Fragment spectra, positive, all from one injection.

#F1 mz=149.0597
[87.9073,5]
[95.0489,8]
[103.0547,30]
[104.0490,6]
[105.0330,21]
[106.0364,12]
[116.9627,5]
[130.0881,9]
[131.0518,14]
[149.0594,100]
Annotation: Ion C9H9O2+, likely [M+H]+ of C9H8O2; structure open. Retention 0.6 min.

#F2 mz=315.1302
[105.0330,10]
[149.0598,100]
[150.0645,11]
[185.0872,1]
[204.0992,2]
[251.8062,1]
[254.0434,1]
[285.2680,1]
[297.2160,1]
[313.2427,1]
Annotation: Formula candidates: C12H19N4O6+ (score 0.10, explains 67%). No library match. Retention 1.2 min.

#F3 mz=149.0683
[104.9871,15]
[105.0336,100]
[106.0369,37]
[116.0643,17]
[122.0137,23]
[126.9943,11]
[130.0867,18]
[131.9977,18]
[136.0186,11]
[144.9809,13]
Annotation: Formula: undetermined. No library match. Retention 1.0 min.

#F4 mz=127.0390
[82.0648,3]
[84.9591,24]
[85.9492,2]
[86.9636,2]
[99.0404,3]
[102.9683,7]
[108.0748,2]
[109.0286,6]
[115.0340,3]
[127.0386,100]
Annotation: Best ion formula, uncertain: C6H7O3+. Retention 0.6 min.

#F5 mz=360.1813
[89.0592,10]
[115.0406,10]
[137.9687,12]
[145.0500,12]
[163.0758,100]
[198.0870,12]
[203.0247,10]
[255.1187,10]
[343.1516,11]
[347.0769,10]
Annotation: Best ion formula, uncertain: C20H26NO5+. Retention 0.7 min.
Peak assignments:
145.0500 C6H9O4+
163.0758 C10H11O2+
343.1516 C20H23O5+ loss of NH3

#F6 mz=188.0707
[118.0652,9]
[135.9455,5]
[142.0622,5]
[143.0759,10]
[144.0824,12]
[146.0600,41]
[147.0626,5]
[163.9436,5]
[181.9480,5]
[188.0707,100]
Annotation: Ion formula C11H10NO2+; adduct and structure open. Retention 0.9 min.

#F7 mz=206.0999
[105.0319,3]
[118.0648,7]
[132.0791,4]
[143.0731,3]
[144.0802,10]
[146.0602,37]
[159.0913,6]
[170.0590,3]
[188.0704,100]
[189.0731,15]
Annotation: By mass alone: 118.0648 C8H8N+. Formula: undetermined. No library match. Retention 0.9 min.

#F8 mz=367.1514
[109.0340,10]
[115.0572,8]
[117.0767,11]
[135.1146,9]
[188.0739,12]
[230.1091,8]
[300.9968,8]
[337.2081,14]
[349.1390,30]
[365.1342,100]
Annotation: Ion formula C17H23N2O7+; adduct and structure open. A better scan would help confirm this. Retention 0.8 min.

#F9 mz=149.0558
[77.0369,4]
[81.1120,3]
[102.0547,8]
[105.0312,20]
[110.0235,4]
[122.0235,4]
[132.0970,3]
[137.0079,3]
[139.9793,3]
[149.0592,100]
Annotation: By mass alone: 102.0547 C4H8NO2+. Formula: undetermined. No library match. Retention 0.8 min.

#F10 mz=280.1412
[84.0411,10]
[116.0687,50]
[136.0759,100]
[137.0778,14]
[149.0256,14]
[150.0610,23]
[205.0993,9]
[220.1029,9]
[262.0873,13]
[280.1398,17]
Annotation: Formula: undetermined. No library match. Retention 0.7 min.

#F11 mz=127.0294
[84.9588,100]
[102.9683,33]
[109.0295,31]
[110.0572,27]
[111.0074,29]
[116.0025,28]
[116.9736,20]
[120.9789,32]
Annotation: Formula: undetermined. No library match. Retention 0.8 min.

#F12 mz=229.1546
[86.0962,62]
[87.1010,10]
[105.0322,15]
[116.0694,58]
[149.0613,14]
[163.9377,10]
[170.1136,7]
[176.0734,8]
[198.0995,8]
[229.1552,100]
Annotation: Ion C11H21N2O3+, likely [M+H]+ of C11H20N2O3; structure open. Retention 0.8 min.
Peak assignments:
86.0962 C5H12N+
116.0694 C5H10NO2+
229.1552 C11H21N2O3+ precursor
Chance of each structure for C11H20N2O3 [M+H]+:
H-Ile-Pro-OH, CCC(C)C(N)C(=O)N1CCCC1C(=O)O (0.14)
Leucylproline, CC(C)CC(N)C(=O)N1CCCC1C(=O)O (0.11)
something else (0.75)

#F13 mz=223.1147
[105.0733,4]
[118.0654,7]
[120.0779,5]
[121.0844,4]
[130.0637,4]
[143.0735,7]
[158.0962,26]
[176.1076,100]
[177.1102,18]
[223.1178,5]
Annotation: Formula: undetermined. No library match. Retention 0.7 min.

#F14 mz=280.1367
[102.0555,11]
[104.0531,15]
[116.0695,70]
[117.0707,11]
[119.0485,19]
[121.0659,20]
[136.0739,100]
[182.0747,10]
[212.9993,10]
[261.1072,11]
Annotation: By mass alone: 121.0659 C8H9O+, 116.0695 C5H10NO2+, 102.0555 C4H8NO2+. Formula: undetermined. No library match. Retention 0.7 min.

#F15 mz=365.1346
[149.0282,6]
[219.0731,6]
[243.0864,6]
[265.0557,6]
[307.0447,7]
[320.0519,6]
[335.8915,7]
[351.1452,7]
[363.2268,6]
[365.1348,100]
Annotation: Best ion formula, uncertain: C20H22NaO5+. This ion alone may not settle the call. Retention 0.6 min.

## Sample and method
Species: Homo sapiens
Instrument: impact
Study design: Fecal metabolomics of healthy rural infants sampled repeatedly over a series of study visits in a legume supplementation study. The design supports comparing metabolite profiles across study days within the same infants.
Sample: clinical group: healthy; extract: ethanol-water (9:1); time: day 0; method: C18 reverse phase, ESI positive, Maxis Impact HD; material: feces
Project: Malawi Legume Study
Tags: Stool, metabolomics
